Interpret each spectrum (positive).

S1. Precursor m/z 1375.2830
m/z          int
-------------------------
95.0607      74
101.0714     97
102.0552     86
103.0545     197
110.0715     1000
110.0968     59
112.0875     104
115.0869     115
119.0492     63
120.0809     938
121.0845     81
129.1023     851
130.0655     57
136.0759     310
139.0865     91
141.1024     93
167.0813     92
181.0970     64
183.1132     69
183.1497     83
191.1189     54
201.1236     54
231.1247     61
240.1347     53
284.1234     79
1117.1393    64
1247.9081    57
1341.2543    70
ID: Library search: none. No confident formula. Small ions: 130.0655 C9H8N+, 120.0809 C8H10N+, 115.0869 C5H11N2O+, 110.0968 C7H12N+, 110.0715 C5H8N3+, 103.0545 C8H7+, 102.0552 C4H8NO2+, 101.0714 C4H9N2O+, 95.0607 C5H7N2+. Commonly read as 120.0809 (phenylalanine immonium), 110.0715 (histidine immonium), though other structures fit. It comes off at 360 s.

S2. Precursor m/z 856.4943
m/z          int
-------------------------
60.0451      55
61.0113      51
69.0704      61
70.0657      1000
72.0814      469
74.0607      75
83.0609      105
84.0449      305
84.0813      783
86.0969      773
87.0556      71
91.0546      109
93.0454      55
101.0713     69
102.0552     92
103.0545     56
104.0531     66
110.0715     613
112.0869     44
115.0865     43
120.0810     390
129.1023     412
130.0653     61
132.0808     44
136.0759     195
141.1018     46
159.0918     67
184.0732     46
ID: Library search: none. No confident formula. Small ions: 159.0918 C10H11N2+, 130.0653 C9H8N+, 120.0810 C8H10N+, 110.0715 C5H8N3+, 103.0545 C8H7+, 102.0552 C4H8NO2+, 101.0713 C4H9N2O+, 93.0454 C5H5N2+, 91.0546 C7H7+, 87.0556 C3H7N2O+, 86.0969 C5H12N+, 84.0813 C5H10N+, 84.0449 C4H6NO+, 83.0609 C4H7N2+, 74.0607 C3H8NO+, 72.0814 C4H10N+, 70.0657 C4H8N+, 69.0704 C5H9+, 60.0451 C2H6NO+. Commonly read as 120.0810 (phenylalanine immonium), 110.0715 (histidine immonium), 84.0813 (lysine or pipecolate immonium), though other structures fit. It comes off at 349 s.

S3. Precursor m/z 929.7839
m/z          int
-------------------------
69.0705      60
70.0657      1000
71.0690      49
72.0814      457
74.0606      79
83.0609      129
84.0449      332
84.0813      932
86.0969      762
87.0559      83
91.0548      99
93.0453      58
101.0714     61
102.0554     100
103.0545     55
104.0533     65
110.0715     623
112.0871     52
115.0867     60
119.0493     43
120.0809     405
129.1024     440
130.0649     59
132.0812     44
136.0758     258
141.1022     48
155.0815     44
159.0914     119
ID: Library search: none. No confident formula. Small ions: 159.0914 C10H11N2+, 130.0649 C9H8N+, 120.0809 C8H10N+, 115.0867 C5H11N2O+, 112.0871 C5H10N3+, 110.0715 C5H8N3+, 103.0545 C8H7+, 102.0554 C4H8NO2+, 101.0714 C4H9N2O+, 93.0453 C5H5N2+, 91.0548 C7H7+, 87.0559 C3H7N2O+, 86.0969 C5H12N+, 84.0813 C5H10N+, 84.0449 C4H6NO+, 83.0609 C4H7N2+, 74.0606 C3H8NO+, 72.0814 C4H10N+, 70.0657 C4H8N+, 69.0705 C5H9+. Commonly read as 120.0809 (phenylalanine immonium), 110.0715 (histidine immonium), 84.0813 (lysine or pipecolate immonium), though other structures fit. It comes off at 357 s.

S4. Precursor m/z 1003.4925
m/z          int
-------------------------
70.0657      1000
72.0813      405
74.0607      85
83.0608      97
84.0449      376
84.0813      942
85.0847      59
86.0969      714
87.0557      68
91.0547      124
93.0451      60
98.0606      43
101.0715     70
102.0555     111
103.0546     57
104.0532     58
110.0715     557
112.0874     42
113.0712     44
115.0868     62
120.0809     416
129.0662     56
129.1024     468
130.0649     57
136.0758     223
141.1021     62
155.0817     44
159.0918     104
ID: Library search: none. No confident formula. Small ions: 159.0918 C10H11N2+, 130.0649 C9H8N+, 129.0662 C5H9N2O2+, 120.0809 C8H10N+, 115.0868 C5H11N2O+, 110.0715 C5H8N3+, 103.0546 C8H7+, 102.0555 C4H8NO2+, 101.0715 C4H9N2O+, 93.0451 C5H5N2+, 91.0547 C7H7+, 87.0557 C3H7N2O+, 86.0969 C5H12N+, 84.0813 C5H10N+, 84.0449 C4H6NO+, 83.0608 C4H7N2+, 74.0607 C3H8NO+, 72.0813 C4H10N+, 70.0657 C4H8N+. Commonly read as 120.0809 (phenylalanine immonium), 110.0715 (histidine immonium), 86.0969 (leucine or isoleucine immonium), though other structures fit. It comes off at 360 s.

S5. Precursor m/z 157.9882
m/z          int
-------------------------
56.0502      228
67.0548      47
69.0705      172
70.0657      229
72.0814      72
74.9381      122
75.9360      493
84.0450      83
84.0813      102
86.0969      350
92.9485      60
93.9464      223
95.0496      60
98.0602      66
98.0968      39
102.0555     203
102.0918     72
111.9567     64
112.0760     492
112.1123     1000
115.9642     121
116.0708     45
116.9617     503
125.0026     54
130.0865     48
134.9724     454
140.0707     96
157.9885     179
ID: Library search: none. No confident formula. It comes off at 358 s.

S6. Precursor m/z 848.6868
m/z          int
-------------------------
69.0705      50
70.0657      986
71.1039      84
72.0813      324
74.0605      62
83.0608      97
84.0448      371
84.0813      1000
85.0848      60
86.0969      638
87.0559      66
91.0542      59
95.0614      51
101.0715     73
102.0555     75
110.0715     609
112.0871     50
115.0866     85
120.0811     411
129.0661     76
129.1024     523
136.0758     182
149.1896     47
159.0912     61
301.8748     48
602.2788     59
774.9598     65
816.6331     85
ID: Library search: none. No confident formula. Small ions: 129.0661 C5H9N2O2+, 120.0811 C8H10N+, 115.0866 C5H11N2O+, 110.0715 C5H8N3+, 102.0555 C4H8NO2+, 101.0715 C4H9N2O+, 95.0614 C5H7N2+, 91.0542 C7H7+, 87.0559 C3H7N2O+, 86.0969 C5H12N+, 84.0813 C5H10N+, 84.0448 C4H6NO+, 83.0608 C4H7N2+, 74.0605 C3H8NO+, 72.0813 C4H10N+, 70.0657 C4H8N+. Commonly read as 120.0811 (phenylalanine immonium), 110.0715 (histidine immonium), 86.0969 (leucine or isoleucine immonium), though other structures fit. It comes off at 370 s.

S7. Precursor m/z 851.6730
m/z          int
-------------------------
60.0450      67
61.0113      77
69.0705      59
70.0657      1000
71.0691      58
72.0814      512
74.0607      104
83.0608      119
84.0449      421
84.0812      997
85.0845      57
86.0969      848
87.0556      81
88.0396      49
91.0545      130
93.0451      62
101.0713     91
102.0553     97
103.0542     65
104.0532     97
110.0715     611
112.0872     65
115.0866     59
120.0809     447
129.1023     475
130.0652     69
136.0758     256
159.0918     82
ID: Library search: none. No confident formula. Small ions: 159.0918 C10H11N2+, 130.0652 C9H8N+, 120.0809 C8H10N+, 115.0866 C5H11N2O+, 112.0872 C5H10N3+, 110.0715 C5H8N3+, 103.0542 C8H7+, 102.0553 C4H8NO2+, 101.0713 C4H9N2O+, 93.0451 C5H5N2+, 91.0545 C7H7+, 87.0556 C3H7N2O+, 86.0969 C5H12N+, 84.0812 C5H10N+, 84.0449 C4H6NO+, 83.0608 C4H7N2+, 74.0607 C3H8NO+, 72.0814 C4H10N+, 70.0657 C4H8N+, 69.0705 C5H9+, 60.0450 C2H6NO+. Commonly read as 120.0809 (phenylalanine immonium), 110.0715 (histidine immonium), 86.0969 (leucine or isoleucine immonium), though other structures fit. It comes off at 359 s.

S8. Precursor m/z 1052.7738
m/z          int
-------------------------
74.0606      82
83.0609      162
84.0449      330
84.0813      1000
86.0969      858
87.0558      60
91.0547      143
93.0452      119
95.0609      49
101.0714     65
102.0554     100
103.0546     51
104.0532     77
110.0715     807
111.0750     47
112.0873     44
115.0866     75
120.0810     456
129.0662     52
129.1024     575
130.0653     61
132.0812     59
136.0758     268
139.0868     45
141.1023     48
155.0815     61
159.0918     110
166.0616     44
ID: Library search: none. No confident formula. Small ions: 159.0918 C10H11N2+, 132.0812 C9H10N+, 130.0653 C9H8N+, 129.0662 C5H9N2O2+, 120.0810 C8H10N+, 115.0866 C5H11N2O+, 110.0715 C5H8N3+, 103.0546 C8H7+, 102.0554 C4H8NO2+, 101.0714 C4H9N2O+, 93.0452 C5H5N2+, 91.0547 C7H7+, 87.0558 C3H7N2O+, 86.0969 C5H12N+, 84.0813 C5H10N+, 84.0449 C4H6NO+, 83.0609 C4H7N2+, 74.0606 C3H8NO+. Commonly read as 120.0810 (phenylalanine immonium), 110.0715 (histidine immonium), 84.0813 (lysine or pipecolate immonium), though other structures fit. It comes off at 351 s.

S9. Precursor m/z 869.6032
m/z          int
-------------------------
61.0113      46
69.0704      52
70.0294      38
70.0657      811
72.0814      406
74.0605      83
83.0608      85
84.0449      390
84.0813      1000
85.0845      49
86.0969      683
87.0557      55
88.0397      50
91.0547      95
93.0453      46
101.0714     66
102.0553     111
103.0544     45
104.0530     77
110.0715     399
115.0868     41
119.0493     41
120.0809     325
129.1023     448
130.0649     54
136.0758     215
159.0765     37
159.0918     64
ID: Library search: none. No confident formula. Small ions: 159.0918 C10H11N2+, 130.0649 C9H8N+, 120.0809 C8H10N+, 110.0715 C5H8N3+, 102.0553 C4H8NO2+, 101.0714 C4H9N2O+, 91.0547 C7H7+, 87.0557 C3H7N2O+, 86.0969 C5H12N+, 84.0813 C5H10N+, 84.0449 C4H6NO+, 83.0608 C4H7N2+, 74.0605 C3H8NO+, 72.0814 C4H10N+, 70.0657 C4H8N+, 69.0704 C5H9+. Commonly read as 120.0809 (phenylalanine immonium), 110.0715 (histidine immonium), 86.0969 (leucine or isoleucine immonium), though other structures fit. It comes off at 362 s.

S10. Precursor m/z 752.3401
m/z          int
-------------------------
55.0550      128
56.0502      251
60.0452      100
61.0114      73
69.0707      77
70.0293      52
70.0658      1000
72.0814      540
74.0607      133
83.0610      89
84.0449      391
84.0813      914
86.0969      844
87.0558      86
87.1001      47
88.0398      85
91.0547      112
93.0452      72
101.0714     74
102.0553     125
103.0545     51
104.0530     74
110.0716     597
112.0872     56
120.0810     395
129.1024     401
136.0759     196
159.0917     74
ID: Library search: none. No confident formula. Small ions: 159.0917 C10H11N2+, 136.0759 C8H10NO+, 120.0810 C8H10N+, 112.0872 C5H10N3+, 110.0716 C5H8N3+, 103.0545 C8H7+, 102.0553 C4H8NO2+, 101.0714 C4H9N2O+, 93.0452 C5H5N2+, 91.0547 C7H7+, 88.0398 C3H6NO2+, 87.0558 C3H7N2O+, 86.0969 C5H12N+, 84.0813 C5H10N+, 84.0449 C4H6NO+, 83.0610 C4H7N2+, 74.0607 C3H8NO+, 72.0814 C4H10N+, 70.0658 C4H8N+, 70.0293 C3H4NO+, 69.0707 C5H9+, 60.0452 C2H6NO+, 56.0502 C3H6N+, 55.0550 C4H7+. Commonly read as 136.0759 (tyrosine immonium), 120.0810 (phenylalanine immonium), 110.0716 (histidine immonium), though other structures fit. It comes off at 350 s.

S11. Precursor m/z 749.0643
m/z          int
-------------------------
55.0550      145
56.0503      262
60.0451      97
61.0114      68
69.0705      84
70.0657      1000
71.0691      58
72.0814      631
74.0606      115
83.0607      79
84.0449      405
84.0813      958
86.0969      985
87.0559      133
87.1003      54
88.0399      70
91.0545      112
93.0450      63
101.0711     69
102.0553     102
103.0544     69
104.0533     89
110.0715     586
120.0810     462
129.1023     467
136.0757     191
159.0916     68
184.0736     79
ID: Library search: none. No confident formula. Small ions: 159.0916 C10H11N2+, 120.0810 C8H10N+, 110.0715 C5H8N3+, 103.0544 C8H7+, 102.0553 C4H8NO2+, 101.0711 C4H9N2O+, 93.0450 C5H5N2+, 91.0545 C7H7+, 88.0399 C3H6NO2+, 87.0559 C3H7N2O+, 86.0969 C5H12N+, 84.0813 C5H10N+, 84.0449 C4H6NO+, 83.0607 C4H7N2+, 74.0606 C3H8NO+, 72.0814 C4H10N+, 70.0657 C4H8N+, 69.0705 C5H9+, 60.0451 C2H6NO+, 56.0503 C3H6N+, 55.0550 C4H7+. Commonly read as 120.0810 (phenylalanine immonium), 110.0715 (histidine immonium), 84.0813 (lysine or pipecolate immonium), though other structures fit. It comes off at 353 s.

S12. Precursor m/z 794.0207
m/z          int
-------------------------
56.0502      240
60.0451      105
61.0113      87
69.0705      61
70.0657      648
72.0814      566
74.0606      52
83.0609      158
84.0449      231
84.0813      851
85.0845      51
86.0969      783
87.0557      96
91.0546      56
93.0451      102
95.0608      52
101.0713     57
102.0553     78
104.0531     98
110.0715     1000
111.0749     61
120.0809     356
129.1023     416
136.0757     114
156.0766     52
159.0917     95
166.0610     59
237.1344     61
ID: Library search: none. No confident formula. Small ions: 159.0917 C10H11N2+, 156.0766 C6H10N3O2+, 120.0809 C8H10N+, 110.0715 C5H8N3+, 102.0553 C4H8NO2+, 101.0713 C4H9N2O+, 95.0608 C5H7N2+, 93.0451 C5H5N2+, 91.0546 C7H7+, 87.0557 C3H7N2O+, 86.0969 C5H12N+, 84.0813 C5H10N+, 84.0449 C4H6NO+, 83.0609 C4H7N2+, 74.0606 C3H8NO+, 72.0814 C4H10N+, 70.0657 C4H8N+, 69.0705 C5H9+, 60.0451 C2H6NO+, 56.0502 C3H6N+. Commonly read as 120.0809 (phenylalanine immonium), 110.0715 (histidine immonium), 86.0969 (leucine or isoleucine immonium), though other structures fit. It comes off at 361 s.

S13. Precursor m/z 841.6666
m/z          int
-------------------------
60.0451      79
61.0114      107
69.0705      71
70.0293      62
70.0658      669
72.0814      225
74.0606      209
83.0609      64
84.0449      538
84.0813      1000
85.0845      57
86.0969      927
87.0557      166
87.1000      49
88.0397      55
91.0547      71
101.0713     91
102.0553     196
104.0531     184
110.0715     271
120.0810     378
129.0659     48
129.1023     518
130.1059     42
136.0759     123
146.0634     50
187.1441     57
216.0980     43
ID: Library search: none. No confident formula. Small ions: 120.0810 C8H10N+, 110.0715 C5H8N3+, 102.0553 C4H8NO2+, 101.0713 C4H9N2O+, 91.0547 C7H7+, 88.0397 C3H6NO2+, 87.0557 C3H7N2O+, 86.0969 C5H12N+, 84.0813 C5H10N+, 84.0449 C4H6NO+, 83.0609 C4H7N2+, 74.0606 C3H8NO+, 72.0814 C4H10N+, 70.0658 C4H8N+, 70.0293 C3H4NO+, 69.0705 C5H9+, 60.0451 C2H6NO+. Commonly read as 120.0810 (phenylalanine immonium), 110.0715 (histidine immonium), 86.0969 (leucine or isoleucine immonium), though other structures fit. It comes off at 366 s.

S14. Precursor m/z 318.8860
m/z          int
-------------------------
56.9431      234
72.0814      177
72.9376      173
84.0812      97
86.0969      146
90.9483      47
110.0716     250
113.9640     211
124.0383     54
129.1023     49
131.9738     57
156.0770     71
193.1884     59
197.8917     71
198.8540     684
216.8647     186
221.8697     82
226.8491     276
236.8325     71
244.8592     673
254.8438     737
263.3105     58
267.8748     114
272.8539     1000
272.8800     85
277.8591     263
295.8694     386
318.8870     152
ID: Reads as inorganic or metal-containing ion. It comes off at 357 s.

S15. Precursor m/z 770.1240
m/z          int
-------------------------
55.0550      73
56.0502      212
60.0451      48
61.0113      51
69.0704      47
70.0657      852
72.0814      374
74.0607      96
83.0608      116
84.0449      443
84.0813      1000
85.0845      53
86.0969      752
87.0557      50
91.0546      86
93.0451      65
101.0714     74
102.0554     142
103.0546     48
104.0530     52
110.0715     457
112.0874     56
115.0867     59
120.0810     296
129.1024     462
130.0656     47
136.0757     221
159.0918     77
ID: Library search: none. No confident formula. Small ions: 159.0918 C10H11N2+, 120.0810 C8H10N+, 115.0867 C5H11N2O+, 112.0874 C5H10N3+, 110.0715 C5H8N3+, 102.0554 C4H8NO2+, 101.0714 C4H9N2O+, 93.0451 C5H5N2+, 91.0546 C7H7+, 87.0557 C3H7N2O+, 86.0969 C5H12N+, 84.0813 C5H10N+, 84.0449 C4H6NO+, 83.0608 C4H7N2+, 74.0607 C3H8NO+, 72.0814 C4H10N+, 70.0657 C4H8N+, 56.0502 C3H6N+, 55.0550 C4H7+. Commonly read as 120.0810 (phenylalanine immonium), 110.0715 (histidine immonium), 86.0969 (leucine or isoleucine immonium), though other structures fit. It comes off at 364 s.

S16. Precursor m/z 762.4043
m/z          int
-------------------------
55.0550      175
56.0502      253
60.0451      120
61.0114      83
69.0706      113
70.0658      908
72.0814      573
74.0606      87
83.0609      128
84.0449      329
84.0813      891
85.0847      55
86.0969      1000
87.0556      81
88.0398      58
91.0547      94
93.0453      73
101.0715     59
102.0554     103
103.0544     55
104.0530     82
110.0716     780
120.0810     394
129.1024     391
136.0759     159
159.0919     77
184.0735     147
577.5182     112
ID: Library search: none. No confident formula. Small ions: 159.0919 C10H11N2+, 136.0759 C8H10NO+, 120.0810 C8H10N+, 110.0716 C5H8N3+, 103.0544 C8H7+, 102.0554 C4H8NO2+, 101.0715 C4H9N2O+, 93.0453 C5H5N2+, 91.0547 C7H7+, 88.0398 C3H6NO2+, 87.0556 C3H7N2O+, 86.0969 C5H12N+, 84.0813 C5H10N+, 84.0449 C4H6NO+, 83.0609 C4H7N2+, 74.0606 C3H8NO+, 72.0814 C4H10N+, 70.0658 C4H8N+, 69.0706 C5H9+, 60.0451 C2H6NO+, 56.0502 C3H6N+, 55.0550 C4H7+. Commonly read as 136.0759 (tyrosine immonium), 120.0810 (phenylalanine immonium), 110.0716 (histidine immonium), though other structures fit. It comes off at 350 s.

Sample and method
Instrument: Q Exactive Plus
Sample: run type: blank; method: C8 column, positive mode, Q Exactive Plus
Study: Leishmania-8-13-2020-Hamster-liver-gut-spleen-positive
